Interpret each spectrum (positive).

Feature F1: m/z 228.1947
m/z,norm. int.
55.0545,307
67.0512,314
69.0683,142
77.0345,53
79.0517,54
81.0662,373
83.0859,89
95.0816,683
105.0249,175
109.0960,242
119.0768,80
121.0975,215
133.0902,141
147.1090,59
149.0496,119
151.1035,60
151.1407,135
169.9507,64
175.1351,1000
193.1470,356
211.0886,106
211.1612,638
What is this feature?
Composition C13H26NO2+; not identified further. This scan alone may not settle the call. RT 0.1 min.

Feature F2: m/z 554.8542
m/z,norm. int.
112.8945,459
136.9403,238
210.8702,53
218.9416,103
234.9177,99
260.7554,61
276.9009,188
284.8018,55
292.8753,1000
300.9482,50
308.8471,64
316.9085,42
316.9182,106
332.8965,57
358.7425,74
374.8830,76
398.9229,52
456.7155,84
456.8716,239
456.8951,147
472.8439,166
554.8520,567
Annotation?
Reads as inorganic or metal-containing ion. Confidence 0.80. RT 0.4 min.

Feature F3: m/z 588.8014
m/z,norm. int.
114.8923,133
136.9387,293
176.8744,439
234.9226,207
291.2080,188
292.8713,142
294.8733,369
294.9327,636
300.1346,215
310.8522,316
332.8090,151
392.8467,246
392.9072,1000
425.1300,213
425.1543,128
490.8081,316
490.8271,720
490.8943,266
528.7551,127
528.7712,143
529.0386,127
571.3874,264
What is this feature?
Reads as inorganic or metal-containing ion. This scan alone may not settle the call. Confidence 0.72. RT 0.5 min.

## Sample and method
Sample origin: Homo sapiens
Clinical group: stopped therapy within 6 months due to arthralgia
Treatment: aromatase inhibitor therapy
Material: serum
Time: 3 months
Method: positive mode
Study: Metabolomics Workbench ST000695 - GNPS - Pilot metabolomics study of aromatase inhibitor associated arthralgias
